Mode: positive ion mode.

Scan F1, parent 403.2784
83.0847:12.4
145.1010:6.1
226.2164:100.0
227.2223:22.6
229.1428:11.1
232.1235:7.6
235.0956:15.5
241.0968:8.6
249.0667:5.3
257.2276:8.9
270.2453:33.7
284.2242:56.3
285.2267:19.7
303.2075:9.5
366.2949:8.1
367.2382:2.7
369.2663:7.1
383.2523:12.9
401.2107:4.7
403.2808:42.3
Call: Tentative composition C20H39N2O6+. Confidence 0.53. Elutes at 4.5 min.
Fragment ions: 403.2808: C20H39N2O6+ (precursor) | 303.2075: C18H27N2O2+ | 257.2276: C19H29+ | 229.1428: C12H21O4+ | 226.2164: C14H28NO+ | 145.1010: C11H13+ | 83.0847: C6H11+
Structure candidates for C20H38N2O6 [M+H]+, most likely first: CCCCCCCCCCCC(=O)NCCN(CCOCC(=O)O)CC(=O)O (46%) | none of these (54%)

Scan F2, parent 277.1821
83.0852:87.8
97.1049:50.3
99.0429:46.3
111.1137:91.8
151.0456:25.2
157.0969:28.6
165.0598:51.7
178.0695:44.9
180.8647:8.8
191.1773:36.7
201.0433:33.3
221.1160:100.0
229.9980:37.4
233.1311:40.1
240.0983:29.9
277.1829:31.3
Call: Tentative composition C14H29O3S+. This scan alone may not settle the call. Elutes at 4.5 min.

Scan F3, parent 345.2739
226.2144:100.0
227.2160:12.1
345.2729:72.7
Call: Likely CCCCCCCCCCCC(=O)NCCN(CCO)CC(=O)O or a close isomer (C18H36N2O4, [M+H]+). Confidence 0.70. Elutes at 4.5 min.
Fragment ions: 345.2729: C18H37N2O4+ (precursor) | 226.2144: C14H28NO+
Structure candidates for C18H36N2O4 [M+H]+, most likely first: CCCCCCCCCCCC(=O)NCCN(CCO)CC(=O)O (70%) | none of these (30%)

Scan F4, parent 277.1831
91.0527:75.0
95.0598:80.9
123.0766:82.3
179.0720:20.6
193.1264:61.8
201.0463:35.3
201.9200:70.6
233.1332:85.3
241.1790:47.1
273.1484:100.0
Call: Tentative composition C14H29O3S+. This scan alone may not settle the call. Elutes at 4.5 min.

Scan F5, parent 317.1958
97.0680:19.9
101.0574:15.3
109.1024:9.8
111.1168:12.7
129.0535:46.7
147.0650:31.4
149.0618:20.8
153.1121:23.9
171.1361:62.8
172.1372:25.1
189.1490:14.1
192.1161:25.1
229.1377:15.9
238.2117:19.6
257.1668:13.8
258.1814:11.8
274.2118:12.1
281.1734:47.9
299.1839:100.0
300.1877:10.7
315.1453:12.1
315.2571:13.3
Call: Tentative composition C16H29O6+. Elutes at 4.6 min.

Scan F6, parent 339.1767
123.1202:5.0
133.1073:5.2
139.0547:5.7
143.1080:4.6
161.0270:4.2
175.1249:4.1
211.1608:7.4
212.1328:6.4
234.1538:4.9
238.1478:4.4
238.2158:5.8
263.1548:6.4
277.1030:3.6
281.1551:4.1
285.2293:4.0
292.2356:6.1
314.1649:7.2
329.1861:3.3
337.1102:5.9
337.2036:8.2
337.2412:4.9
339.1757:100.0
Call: Ion formula C16H28NaO6+; adduct and structure open. This ion alone may not settle the call. Elutes at 4.6 min.

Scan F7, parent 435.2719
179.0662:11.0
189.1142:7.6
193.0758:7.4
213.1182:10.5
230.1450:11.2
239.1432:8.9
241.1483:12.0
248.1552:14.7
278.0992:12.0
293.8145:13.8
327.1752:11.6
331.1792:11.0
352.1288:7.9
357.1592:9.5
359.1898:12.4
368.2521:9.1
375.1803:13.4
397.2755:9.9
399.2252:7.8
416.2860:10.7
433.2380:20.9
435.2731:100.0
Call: Tentative composition C25H39O6+. This scan alone may not settle the call. Much of the strong signal is not assigned to this ion. Elutes at 4.6 min.

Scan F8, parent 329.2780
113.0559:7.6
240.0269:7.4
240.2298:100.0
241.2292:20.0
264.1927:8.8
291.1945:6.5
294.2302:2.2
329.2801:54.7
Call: Tentative composition C18H37N2O3+. This scan alone may not settle the call. Confidence 0.84. Elutes at 4.6 min.
Fragment ions: 329.2801: C18H37N2O3+ (precursor) | 240.2298: C15H30NO+ (C3H7NO2 lost)

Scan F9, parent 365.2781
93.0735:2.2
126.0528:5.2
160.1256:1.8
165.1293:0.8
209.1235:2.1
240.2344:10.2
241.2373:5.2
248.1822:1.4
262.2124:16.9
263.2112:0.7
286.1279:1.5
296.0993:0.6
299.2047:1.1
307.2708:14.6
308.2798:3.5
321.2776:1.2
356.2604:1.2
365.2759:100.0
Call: Likely Lauramidopropyl betaine, CCCCCCCCCCCC(=O)NCCC[N+](C)(C)CC(=O)[O-] or a close isomer (C19H38N2O3, [M+Na]+). Confidence 0.89. Elutes at 4.7 min.
Fragment ions: 365.2759: C19H38N2NaO3+ (precursor) | 307.2708: C17H36N2NaO+ (C2H2O2 lost) | 262.2124: C15H29NNaO+ | 126.0528: C4H9NNaO2+
Structure candidates for C19H38N2O3 [M+Na]+, most likely first: Lauramidopropyl betaine, CCCCCCCCCCCC(=O)NCCC[N+](C)(C)CC(=O)[O-] (89%) | none of these (11%)

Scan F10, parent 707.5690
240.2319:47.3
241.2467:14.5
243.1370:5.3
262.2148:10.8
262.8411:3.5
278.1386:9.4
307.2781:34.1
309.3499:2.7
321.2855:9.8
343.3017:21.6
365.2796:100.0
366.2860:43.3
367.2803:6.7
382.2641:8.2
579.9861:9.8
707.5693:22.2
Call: Formula candidates: C38H80N2O7P+ (score 0.29, explains 81%). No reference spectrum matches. Elutes at 4.7 min.

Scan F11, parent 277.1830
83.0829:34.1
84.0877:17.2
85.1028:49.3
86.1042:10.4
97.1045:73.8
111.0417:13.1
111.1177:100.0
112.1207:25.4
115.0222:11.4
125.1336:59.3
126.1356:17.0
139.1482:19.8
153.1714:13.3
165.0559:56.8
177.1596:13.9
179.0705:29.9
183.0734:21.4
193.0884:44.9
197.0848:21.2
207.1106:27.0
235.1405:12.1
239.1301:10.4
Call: Tentative composition C14H29O3S+. This scan alone may not settle the call. Much of the strong signal is not assigned to this ion. Elutes at 4.7 min.

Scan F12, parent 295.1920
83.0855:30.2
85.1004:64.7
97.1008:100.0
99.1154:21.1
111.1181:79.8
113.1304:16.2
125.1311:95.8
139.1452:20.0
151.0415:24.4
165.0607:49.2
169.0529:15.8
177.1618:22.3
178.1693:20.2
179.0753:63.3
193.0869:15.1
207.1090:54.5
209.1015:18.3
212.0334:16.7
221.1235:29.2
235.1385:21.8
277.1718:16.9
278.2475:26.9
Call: Tentative composition C14H31O4S+. This scan alone may not settle the call. Elutes at 4.7 min.

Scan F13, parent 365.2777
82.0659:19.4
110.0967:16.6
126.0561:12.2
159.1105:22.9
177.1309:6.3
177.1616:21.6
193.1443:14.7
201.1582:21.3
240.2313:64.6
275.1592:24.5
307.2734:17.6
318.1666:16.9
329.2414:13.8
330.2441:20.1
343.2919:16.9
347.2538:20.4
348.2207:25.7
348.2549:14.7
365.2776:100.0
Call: Likely Lauramidopropyl betaine, CCCCCCCCCCCC(=O)NCCC[N+](C)(C)CC(=O)[O-] or a close isomer (C19H38N2O3, [M+Na]+). This scan alone may not settle the call. Confidence 0.88. Elutes at 4.7 min.
Fragment ions: 365.2776: C19H38N2NaO3+ (precursor) | 240.2313: C15H30NO+ | 201.1582: C10H21N2O2+ | 126.0561: C6H8NO2+ | 110.0967: C7H12N+ | 82.0659: C5H8N+
Structure candidates for C19H38N2O3 [M+Na]+, most likely first: Lauramidopropyl betaine, CCCCCCCCCCCC(=O)NCCC[N+](C)(C)CC(=O)[O-] (88%) | N-[3-(4-oxidomorpholin-4-ium-4-yl)propyl]dodecanamide, CCCCCCCCCCCC(=O)NCCC[N+]1([O-])CCOCC1 (3%) | none of these (9%)

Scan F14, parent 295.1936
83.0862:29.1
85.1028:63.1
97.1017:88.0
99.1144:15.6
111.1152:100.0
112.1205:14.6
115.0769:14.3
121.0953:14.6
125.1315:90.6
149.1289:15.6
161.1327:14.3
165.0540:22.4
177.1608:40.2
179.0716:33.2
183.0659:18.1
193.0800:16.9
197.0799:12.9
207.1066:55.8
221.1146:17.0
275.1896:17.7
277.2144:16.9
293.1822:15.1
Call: C14H31O4S+; most likely C14H30O4S as [M+H]+. No structure assigned. Much of the strong signal is not assigned to this ion. Elutes at 4.7 min.

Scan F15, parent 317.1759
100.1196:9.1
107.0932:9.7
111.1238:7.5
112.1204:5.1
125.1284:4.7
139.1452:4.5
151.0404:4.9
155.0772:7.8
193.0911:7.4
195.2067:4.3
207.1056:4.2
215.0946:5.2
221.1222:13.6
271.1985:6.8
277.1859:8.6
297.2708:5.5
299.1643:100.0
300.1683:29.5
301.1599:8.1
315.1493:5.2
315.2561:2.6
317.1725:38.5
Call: Tentative composition C19H25O4+. This scan alone may not settle the call. Confidence 0.79. Elutes at 4.7 min.
Fragment ions: 317.1725: C19H25O4+ (precursor) | 299.1643: C19H23O3+ (H2O lost)

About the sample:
Sample origin: Homo sapiens
MS platform: maXis
Preparation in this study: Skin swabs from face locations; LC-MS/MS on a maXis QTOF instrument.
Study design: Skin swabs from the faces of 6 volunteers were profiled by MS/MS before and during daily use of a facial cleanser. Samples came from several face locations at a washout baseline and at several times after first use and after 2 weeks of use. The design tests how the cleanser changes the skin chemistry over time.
Material: facial skin swab
Time: day 14, 4 hours after use
Treatment: Colgate facial cleanser
Title: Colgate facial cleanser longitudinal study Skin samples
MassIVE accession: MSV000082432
